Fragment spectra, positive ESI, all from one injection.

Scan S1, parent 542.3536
m/z 199.1328 (rel. int. 100)[C11H19O3+] 243.1588 (rel. int. 10)[C13H23O4+] 89.0602 (rel. int. 10)[C4H9O2+] 133.0859 (rel. int. 10)[C6H13O3+] 177.1120 (rel. int. 3) 200.1362 (rel. int. 3) 460.2691 (rel. int. 3) 225.1487 (rel. int. 2) 109.1014 (rel. int. 2)
C25H52NO11+; most likely C25H48O11 as [M+NH4]+. No structure assigned. Retention time: 1904 s.

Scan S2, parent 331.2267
m/z 222.0760 (rel. int. 100) 223.1480 (rel. int. 75) 241.1585 (rel. int. 73)[C17H21O+ (loss of C4H10O2)] 97.0652 (rel. int. 70)[C6H9O+] 331.2264 (rel. int. 43)[precursor] 295.2055 (rel. int. 30)[C21H27O+ (loss of 2 H2O)] 255.1742 (rel. int. 25)[C18H23O+ (loss of C3H8O2)] 313.2161 (rel. int. 16)[C21H29O2+ (loss of H2O)] 277.1950 (rel. int. 13)[C21H25+ (loss of 3 H2O)] 237.1637 (rel. int. 12)[C18H21+ (loss of C3H10O3)] 183.1169 (rel. int. 11)[C14H15+] 271.1691 (rel. int. 10)[C18H23O2+ (loss of C3H8O)] 199.1481 (rel. int. 10)[C15H19+] 253.1586 (rel. int. 10)[C18H21O+ (loss of C3H10O2)]
The ion is C21H31O3+. Class: Steroids and steroid derivatives. Retention time: 1925 s.

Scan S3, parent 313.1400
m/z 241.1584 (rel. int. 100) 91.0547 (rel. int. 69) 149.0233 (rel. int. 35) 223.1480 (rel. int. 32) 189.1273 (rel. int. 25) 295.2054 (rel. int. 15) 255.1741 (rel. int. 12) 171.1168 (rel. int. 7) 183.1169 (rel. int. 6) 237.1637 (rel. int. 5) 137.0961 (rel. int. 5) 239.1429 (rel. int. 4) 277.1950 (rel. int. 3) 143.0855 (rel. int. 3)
By mass alone: 171.1168 C13H15+, 91.0547 C7H7+. No confident formula. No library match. Retention time: 1910 s.

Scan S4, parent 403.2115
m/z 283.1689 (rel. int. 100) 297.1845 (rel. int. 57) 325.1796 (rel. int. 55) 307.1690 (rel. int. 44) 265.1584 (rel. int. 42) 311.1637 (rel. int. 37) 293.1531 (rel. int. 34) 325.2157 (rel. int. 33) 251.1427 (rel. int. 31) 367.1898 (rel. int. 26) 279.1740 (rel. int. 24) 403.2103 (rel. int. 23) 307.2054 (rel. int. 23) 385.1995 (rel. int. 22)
The ion is C23H31O6+. Retention time: 1910 s.

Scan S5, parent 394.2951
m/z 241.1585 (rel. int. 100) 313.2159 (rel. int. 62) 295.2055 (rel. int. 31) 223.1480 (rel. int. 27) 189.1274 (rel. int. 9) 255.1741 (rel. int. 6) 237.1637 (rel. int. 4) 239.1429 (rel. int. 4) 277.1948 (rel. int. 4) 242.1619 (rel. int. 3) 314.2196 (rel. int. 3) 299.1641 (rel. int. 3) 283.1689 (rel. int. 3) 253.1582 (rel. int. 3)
C23H40NO4+; most likely C23H36O4 as [M+NH4]+. No structure assigned. Much of the strong signal is not assigned to this ion. Retention time: 1926 s.

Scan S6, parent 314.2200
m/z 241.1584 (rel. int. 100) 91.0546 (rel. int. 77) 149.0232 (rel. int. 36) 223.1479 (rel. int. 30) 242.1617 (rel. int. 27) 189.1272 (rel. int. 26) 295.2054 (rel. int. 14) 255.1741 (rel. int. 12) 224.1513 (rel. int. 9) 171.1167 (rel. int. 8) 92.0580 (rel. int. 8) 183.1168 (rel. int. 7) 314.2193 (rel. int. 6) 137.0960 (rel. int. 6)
By mass alone: 91.0546 C7H7+. No confident formula. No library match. Retention time: 1909 s.

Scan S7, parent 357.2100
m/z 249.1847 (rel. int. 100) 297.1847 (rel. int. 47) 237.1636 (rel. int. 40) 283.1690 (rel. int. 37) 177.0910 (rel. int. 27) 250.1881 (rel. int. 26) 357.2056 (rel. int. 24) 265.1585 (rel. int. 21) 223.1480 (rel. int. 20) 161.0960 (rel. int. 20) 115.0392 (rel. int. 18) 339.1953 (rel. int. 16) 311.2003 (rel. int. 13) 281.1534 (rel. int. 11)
By mass alone: 115.0392 C5H7O3+. No confident formula. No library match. Retention time: 1918 s.

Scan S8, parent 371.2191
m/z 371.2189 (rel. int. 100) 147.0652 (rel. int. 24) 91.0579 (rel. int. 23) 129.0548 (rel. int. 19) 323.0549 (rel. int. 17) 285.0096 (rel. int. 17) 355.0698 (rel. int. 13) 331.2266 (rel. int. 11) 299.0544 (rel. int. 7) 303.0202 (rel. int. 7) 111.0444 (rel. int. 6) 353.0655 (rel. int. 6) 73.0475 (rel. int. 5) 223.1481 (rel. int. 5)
C21H32NaO4+; most likely C21H32O4 as [M+Na]+. No structure assigned. Retention time: 1914 s.

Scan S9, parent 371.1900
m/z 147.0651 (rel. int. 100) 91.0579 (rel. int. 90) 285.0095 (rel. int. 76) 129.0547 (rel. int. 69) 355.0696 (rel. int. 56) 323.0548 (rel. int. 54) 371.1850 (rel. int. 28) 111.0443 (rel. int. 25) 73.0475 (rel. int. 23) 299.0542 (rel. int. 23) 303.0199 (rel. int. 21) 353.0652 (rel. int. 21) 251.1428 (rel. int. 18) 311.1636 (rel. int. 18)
Reads as metal adduct ion. Retention time: 1905 s.

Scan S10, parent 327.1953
m/z 327.1952 (rel. int. 100)[precursor] 309.1847 (rel. int. 85)[C21H25O2+ (loss of H2O)] 98.9846 (rel. int. 78) 291.1741 (rel. int. 44)[C21H23O+ (loss of 2 H2O)] 253.1585 (rel. int. 43)[C18H21O+ (loss of C3H6O2)] 174.9922 (rel. int. 30) 281.1898 (rel. int. 24)[C20H25O+ (loss of CH2O2)] 267.1743 (rel. int. 22)[C19H23O+ (loss of C2H4O2)] 187.1117 (rel. int. 19)[C13H15O+] 279.1743 (rel. int. 16)[C20H23O+ (loss of CH4O2)] 225.1273 (rel. int. 15)[C16H17O+] 237.1637 (rel. int. 14)[C18H21+ (loss of C3H6O3)] 173.0962 (rel. int. 13)[C12H13O+] 199.1117 (rel. int. 11)[C14H15O+]
Tentative composition C21H27O3+. Retention time: 1910 s.

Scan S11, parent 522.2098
m/z 435.1288 (rel. int. 100)[C22H22NNaO7+•] 453.1394 (rel. int. 95)[C22H24NNaO8+•] 436.1359 (rel. int. 41) 454.1458 (rel. int. 21) 377.0870 (rel. int. 21)[C19H16NNaO6+•] 392.1102 (rel. int. 13)[C20H19NNaO6+] 418.1259 (rel. int. 7)[C22H21NNaO6+] 301.0585 (rel. int. 4) 299.0612 (rel. int. 4) 437.1407 (rel. int. 3) 167.0552 (rel. int. 2) 300.0614 (rel. int. 2) 378.0908 (rel. int. 2) 405.1180 (rel. int. 2)
Tentative composition C27H33NNaO8+. Retention time: 1912 s.

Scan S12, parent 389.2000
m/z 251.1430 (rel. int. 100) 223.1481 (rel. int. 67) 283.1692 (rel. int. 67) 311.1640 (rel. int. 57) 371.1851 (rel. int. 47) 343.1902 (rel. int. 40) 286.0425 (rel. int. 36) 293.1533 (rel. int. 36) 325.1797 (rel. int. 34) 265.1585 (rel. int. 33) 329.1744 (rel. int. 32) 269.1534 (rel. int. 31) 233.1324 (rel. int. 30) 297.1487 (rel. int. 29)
No confident formula. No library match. Retention time: 1905 s.

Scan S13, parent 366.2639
m/z 241.1586 (rel. int. 100) 199.1329 (rel. int. 71)[C11H19O3+] 313.2161 (rel. int. 60)[C21H29O2+ (loss of 2 H2O + NH3)] 295.2057 (rel. int. 31)[C21H27O+ (loss of H9NO3)] 223.1481 (rel. int. 25) 88.0763 (rel. int. 13) 189.1274 (rel. int. 9)[C13H17O+] 111.0808 (rel. int. 6)[C7H11O+] 115.0757 (rel. int. 6)[C6H11O2+] 255.1741 (rel. int. 6)[C18H23O+] 109.1015 (rel. int. 6)[C8H13+] 242.1623 (rel. int. 5) 314.2198 (rel. int. 5) 237.1638 (rel. int. 5)[C18H21+]
C21H36NO4+; most likely C21H32O4 as [M+NH4]+. No structure assigned. Retention time: 1921 s.

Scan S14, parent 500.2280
m/z 414.1544 (rel. int. 100)[C22H24NO7+ (loss of C5H10O)] 396.1439 (rel. int. 72)[C22H22NO6+] 222.0760 (rel. int. 24)[C11H12NO4+] 432.1652 (rel. int. 22)[C22H26NO8+ (loss of C5H8)] 220.0604 (rel. int. 13)[C11H10NO4+] 415.1581 (rel. int. 6) 342.0970 (rel. int. 5)[C18H16NO6+] 199.1329 (rel. int. 4)[C11H19O3+] 201.1484 (rel. int. 4)[C11H21O3+] 397.1475 (rel. int. 4) 371.1123 (rel. int. 4) 200.1362 (rel. int. 3) 346.0919 (rel. int. 2) 328.0813 (rel. int. 2)
C27H34NO8+; most likely C27H33NO8 as [M+H]+. No structure assigned. Retention time: 1906 s.

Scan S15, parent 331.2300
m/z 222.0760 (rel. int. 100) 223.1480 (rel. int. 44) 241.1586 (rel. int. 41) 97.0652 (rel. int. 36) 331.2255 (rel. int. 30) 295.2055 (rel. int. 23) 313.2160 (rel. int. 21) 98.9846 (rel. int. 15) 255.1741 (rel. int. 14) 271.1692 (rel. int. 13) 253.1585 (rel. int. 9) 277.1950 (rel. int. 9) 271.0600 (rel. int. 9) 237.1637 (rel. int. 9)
By mass alone: 97.0652 C6H9O+. No confident formula. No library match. Retention time: 1909 s.

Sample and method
Organism or sample type: Aspergillus nidulans
Instrument: Q Exactive
Preparation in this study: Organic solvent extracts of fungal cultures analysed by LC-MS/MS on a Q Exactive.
Sample: genotype: wild type; strain: FGSC A4; extract: organic solvent extract
Title: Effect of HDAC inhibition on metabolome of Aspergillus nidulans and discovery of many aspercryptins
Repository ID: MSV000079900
